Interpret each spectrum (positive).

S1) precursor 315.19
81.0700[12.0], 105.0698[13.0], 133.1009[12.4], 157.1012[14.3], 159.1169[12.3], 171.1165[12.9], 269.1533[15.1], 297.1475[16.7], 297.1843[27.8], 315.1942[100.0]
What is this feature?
Fragments with one fitting formula: 171.1165 C13H15+, 159.1169 C12H15+, 157.1012 C12H13+, 105.0698 C8H9+, 81.0700 C6H9+. RT = 539 s

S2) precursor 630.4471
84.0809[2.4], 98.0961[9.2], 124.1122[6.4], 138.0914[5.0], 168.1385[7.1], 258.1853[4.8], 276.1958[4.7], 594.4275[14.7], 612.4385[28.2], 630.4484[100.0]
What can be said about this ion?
Fragments with one fitting formula: 168.1385 C10H18NO+, 138.0914 C8H12NO+, 124.1122 C8H14N+, 98.0961 C6H12N+, 84.0809 C5H10N+. RT = 536 s

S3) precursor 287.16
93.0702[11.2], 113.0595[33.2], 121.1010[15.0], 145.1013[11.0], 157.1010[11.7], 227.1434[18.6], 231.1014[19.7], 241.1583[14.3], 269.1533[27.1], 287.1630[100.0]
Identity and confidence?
Fragments with one fitting formula: 121.1010 C9H13+, 113.0595 C6H9O2+, 93.0702 C7H9+. RT = 538 s

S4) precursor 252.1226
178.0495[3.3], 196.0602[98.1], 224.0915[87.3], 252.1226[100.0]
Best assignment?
Not annotated. RT = 535 s

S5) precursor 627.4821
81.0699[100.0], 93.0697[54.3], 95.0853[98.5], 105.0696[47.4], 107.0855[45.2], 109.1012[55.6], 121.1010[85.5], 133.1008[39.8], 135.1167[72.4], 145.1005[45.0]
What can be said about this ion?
Fragments with one fitting formula: 135.1167 C10H15+, 121.1010 C9H13+, 109.1012 C8H13+, 107.0855 C8H11+, 105.0696 C8H9+, 95.0853 C7H11+, 93.0697 C7H9+, 81.0699 C6H9+. RT = 545 s

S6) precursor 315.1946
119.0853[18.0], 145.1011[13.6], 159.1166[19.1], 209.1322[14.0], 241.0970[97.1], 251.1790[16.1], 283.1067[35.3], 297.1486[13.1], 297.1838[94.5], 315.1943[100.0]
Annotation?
Fragments with one fitting formula: 159.1166 C12H15+, 119.0853 C9H11+. RT = 545 s

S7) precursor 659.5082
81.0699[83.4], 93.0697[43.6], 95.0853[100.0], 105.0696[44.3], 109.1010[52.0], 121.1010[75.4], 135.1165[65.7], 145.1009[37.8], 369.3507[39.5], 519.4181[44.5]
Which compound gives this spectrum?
Fragments with one fitting formula: 135.1165 C10H15+, 121.1010 C9H13+, 109.1010 C8H13+, 105.0696 C8H9+, 95.0853 C7H11+, 93.0697 C7H9+, 81.0699 C6H9+. RT = 544 s

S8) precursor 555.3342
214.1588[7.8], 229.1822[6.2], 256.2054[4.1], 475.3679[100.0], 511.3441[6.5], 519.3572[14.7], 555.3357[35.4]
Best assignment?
Unassigned. RT = 538 s
